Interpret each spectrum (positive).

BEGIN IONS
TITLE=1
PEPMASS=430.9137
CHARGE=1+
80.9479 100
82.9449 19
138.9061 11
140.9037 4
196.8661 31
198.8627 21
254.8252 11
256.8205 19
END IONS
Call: Reads as inorganic or metal-containing ion. Eluted at 36 s. CE 32.

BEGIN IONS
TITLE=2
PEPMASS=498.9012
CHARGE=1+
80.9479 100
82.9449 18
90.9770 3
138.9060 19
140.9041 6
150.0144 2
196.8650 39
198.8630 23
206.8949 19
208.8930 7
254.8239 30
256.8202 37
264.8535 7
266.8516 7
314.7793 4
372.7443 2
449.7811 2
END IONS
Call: Reads as inorganic or metal-containing ion. Eluted at 36 s. CE 32.

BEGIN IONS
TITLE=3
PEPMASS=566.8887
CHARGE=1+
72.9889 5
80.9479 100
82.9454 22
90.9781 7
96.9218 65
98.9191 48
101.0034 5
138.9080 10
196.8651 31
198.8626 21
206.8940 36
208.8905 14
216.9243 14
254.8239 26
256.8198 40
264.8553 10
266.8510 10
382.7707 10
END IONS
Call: Reads as inorganic or metal-containing ion. The spectrum may be mixed. Eluted at 36 s. CE 32.

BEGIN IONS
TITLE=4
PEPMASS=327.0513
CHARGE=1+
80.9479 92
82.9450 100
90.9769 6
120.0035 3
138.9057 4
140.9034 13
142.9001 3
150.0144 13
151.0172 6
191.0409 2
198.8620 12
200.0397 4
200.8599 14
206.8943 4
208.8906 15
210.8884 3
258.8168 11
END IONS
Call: Reads as inorganic or metal-containing ion. The spectrum may be mixed. Eluted at 36 s. CE 32.

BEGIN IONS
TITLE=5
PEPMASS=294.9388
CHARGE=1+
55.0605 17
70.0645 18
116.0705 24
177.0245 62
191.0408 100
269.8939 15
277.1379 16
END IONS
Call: Reads as inorganic or metal-containing ion. A better scan would help confirm this. The spectrum may be mixed. Eluted at 37 s. CE 32.

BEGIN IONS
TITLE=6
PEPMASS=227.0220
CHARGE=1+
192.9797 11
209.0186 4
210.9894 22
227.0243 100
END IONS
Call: Reads as inorganic or metal-containing ion. A better scan would help confirm this. Eluted at 38 s. CE 32.

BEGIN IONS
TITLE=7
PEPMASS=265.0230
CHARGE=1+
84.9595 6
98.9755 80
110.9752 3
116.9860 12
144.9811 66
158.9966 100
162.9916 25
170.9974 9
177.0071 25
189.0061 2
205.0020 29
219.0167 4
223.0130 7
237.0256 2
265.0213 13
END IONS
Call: Reads as calcium adduct ion (CaC7H13O8+). Eluted at 41 s. CE 32.

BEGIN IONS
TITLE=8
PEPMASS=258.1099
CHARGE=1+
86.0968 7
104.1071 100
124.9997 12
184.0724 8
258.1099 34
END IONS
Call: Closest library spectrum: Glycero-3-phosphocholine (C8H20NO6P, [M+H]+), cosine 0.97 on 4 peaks; too weak to name it. Candidate ion formulas, none certain: C8H21NO6P+ (76% of fragment height). Under C8H21NO6P+: fragment formulas: 124.9997 C2H6O4P+, 104.1071 C5H14NO+, 86.0968 C5H12N+. Eluted at 42 s. CE 32.

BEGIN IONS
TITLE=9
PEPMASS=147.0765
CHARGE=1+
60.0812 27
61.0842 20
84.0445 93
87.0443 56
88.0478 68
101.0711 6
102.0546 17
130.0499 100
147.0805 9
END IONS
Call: Likely Glutamine, NC(=O)CCC(N)C(=O)O (C5H10N2O3, [M+H]+). Class: Carboxylic acids and derivatives. The spectrum may be mixed. Eluted at 42 s. CE 32.
Peak assignments: m/z 130.0499 C5H8NO3+ (NH3 lost); m/z 102.0546 C4H8NO2+ (CH3NO lost); m/z 101.0711 C4H9N2O+ (CH2O2 lost); m/z 87.0443 C4H7O2+ (CH4N2O lost); m/z 84.0445 C4H6NO+ (CH5NO2 lost); m/z 60.0812 C3H10N+ (C2HNO3 lost)
Chance of each structure for C5H10N2O3 [M+H]+: Glutamine, NC(=O)CCC(N)C(=O)O: 0.86; not listed: 0.14

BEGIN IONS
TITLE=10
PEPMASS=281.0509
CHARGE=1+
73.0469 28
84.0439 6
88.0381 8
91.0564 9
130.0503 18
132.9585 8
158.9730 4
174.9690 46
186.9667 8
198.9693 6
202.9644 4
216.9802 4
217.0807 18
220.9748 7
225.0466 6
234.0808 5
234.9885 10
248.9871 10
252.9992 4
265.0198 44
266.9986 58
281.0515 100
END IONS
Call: Reads as siloxane background ion. Eluted at 43 s. CE 32.

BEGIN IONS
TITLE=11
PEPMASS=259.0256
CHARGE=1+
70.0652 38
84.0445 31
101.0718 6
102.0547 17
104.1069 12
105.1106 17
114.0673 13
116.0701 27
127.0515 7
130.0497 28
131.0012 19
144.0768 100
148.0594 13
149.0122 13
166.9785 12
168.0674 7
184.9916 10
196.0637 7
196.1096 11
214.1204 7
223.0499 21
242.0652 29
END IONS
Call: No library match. No formula scored well. The spectrum may be mixed. Eluted at 44 s. CE 32.

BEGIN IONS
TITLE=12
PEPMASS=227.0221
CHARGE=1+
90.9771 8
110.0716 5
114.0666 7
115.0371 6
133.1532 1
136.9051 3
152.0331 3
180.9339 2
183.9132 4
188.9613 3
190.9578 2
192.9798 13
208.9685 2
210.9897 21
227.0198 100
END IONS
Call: Reads as inorganic or metal-containing ion. A better scan would help confirm this. The spectrum may be mixed. Eluted at 44 s. CE 32.

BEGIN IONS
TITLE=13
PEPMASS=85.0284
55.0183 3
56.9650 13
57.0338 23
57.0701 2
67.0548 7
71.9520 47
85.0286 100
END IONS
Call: Composition C4H5O2+; not identified further. May be an in-source fragment. Eluted at 44 s. CE 32.

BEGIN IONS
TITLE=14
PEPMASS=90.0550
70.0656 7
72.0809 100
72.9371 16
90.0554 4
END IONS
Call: Composition C3H8NO2+; not identified further. A better scan would help confirm this. Some main peaks are unassigned, so the spectrum may be mixed. Eluted at 44 s. CE 32.

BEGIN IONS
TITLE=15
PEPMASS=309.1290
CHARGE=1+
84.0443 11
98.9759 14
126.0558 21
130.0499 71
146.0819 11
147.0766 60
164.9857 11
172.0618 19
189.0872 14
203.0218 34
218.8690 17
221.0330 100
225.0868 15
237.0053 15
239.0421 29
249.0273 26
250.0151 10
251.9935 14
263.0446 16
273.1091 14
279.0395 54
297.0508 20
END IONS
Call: Ion formula probably C11H21N2O8+. A better scan would help confirm this. Some main peaks are unassigned, so the spectrum may be mixed. Eluted at 44 s. CE 32.

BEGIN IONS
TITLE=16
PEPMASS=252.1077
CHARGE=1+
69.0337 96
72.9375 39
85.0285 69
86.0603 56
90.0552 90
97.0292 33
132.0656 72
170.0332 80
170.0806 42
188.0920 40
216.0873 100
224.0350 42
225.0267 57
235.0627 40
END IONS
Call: Likely formula C9H17NO7 ([M+H]+, ion C9H18NO7+). Eluted at 44 s. CE 32.
Peak assignments: m/z 216.0873 C9H14NO5+ (2 H2O lost); m/z 188.0920 C8H14NO4+ (CH2O2 + H2O lost); m/z 170.0806 C8H12NO3+ (CH6O4 lost); m/z 132.0656 C5H10NO3+; m/z 97.0292 C5H5O2+; m/z 90.0552 C3H8NO2+; m/z 86.0603 C4H8NO+; m/z 85.0285 C4H5O2+; m/z 69.0337 C4H5O+
Chance of each structure for C9H17NO7 [M+H]+: CC(NC(C=O)C(O)C(O)C(O)CO)C(=O)O: 0.19; N-(1-deoxy-fructopyranos-1-yl)-alanine betaine, CC(NCC1(O)OCC(O)C(O)C1O)C(=O)O: 0.05; not listed: 0.76

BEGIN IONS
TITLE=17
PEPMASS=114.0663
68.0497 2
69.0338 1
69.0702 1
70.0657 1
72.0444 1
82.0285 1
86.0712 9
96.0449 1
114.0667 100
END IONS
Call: [M+H]+ of C4H7N3O; probably Creatinine, CN1CC(=O)NC1=N or a near isomer. Eluted at 45 s. CE 32.
Peak assignments: m/z 114.0667 C4H8N3O+ precursor; m/z 86.0712 C3H8N3+ (CO lost); m/z 72.0444 C3H6NO+ (CH2N2 lost)
Chance of each structure for C4H7N3O [M+H]+: Creatinine, CN1CC(=O)NC1=N: 0.41; not listed: 0.59

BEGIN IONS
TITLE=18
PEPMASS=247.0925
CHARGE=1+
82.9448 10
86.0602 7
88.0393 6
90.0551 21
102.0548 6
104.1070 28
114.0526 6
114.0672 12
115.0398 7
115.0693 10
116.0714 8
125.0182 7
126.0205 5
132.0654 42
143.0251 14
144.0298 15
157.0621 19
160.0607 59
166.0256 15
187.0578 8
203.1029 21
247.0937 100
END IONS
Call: Ion formula probably C9H15N2O6+. Eluted at 45 s. CE 32.
Peak assignments: m/z 247.0937 C9H15N2O6+ precursor; m/z 203.1029 C8H15N2O4+ (CO2 lost); m/z 166.0256 C8H6O4+•; m/z 160.0607 C6H10NO4+ (C3H5NO2 lost); m/z 144.0298 C5H6NO4+; m/z 132.0654 C5H10NO3+; m/z 116.0714 C5H10NO2+; m/z 115.0398 C5H7O3+; m/z 102.0548 C4H8NO2+; m/z 90.0551 C3H8NO2+; m/z 88.0393 C3H6NO2+; m/z 86.0602 C4H8NO+
Chance of each structure for C9H16N2O7 [M+H-H2O]+: O=C(O)CN(CO)CCN(CC(=O)O)CC(=O)O: 0.11; not listed: 0.89

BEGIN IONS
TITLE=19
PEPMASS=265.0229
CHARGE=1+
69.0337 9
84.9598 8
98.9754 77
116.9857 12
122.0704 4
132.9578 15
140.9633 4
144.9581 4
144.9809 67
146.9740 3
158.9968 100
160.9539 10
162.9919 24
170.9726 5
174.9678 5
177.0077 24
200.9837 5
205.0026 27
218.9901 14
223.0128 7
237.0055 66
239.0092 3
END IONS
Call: Reads as calcium adduct ion (CaC7H13O8+). A better scan would help confirm this. The spectrum may be mixed. Eluted at 48 s. CE 32.

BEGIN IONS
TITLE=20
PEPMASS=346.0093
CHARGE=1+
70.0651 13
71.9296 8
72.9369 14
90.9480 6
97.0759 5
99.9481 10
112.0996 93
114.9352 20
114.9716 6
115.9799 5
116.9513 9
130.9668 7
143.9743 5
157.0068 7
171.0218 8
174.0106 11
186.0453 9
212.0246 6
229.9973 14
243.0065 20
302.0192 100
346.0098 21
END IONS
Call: Reads as iron adduct ion (FeC10H14N2O8+). Eluted at 48 s. CE 32.

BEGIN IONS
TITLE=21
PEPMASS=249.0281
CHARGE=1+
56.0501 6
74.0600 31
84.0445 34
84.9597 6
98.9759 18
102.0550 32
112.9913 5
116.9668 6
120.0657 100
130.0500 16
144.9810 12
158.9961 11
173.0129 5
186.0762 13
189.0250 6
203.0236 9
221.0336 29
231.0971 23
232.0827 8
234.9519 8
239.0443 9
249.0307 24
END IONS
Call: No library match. No formula scored well. By mass alone: 130.0500 C5H8NO3+, 102.0550 C4H8NO2+, 84.0445 C4H6NO+, 74.0600 C3H8NO+. Often a marker: 84.0445 (glutamate or glutamine fragment); isomers are possible. The spectrum may be mixed. Eluted at 49 s. CE 32.

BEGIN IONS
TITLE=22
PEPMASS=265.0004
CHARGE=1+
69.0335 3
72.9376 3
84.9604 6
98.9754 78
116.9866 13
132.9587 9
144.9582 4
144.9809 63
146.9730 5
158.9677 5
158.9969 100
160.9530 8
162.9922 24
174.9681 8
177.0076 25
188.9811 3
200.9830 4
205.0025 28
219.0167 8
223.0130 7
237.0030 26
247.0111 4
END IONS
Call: Reads as inorganic or metal-containing ion. A better scan would help confirm this. The spectrum may be mixed. Eluted at 49 s. CE 32.

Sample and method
Source: Homo sapiens
Mass spectrometer: Thermo Q Exactive HF-X Orbitrap
Preparation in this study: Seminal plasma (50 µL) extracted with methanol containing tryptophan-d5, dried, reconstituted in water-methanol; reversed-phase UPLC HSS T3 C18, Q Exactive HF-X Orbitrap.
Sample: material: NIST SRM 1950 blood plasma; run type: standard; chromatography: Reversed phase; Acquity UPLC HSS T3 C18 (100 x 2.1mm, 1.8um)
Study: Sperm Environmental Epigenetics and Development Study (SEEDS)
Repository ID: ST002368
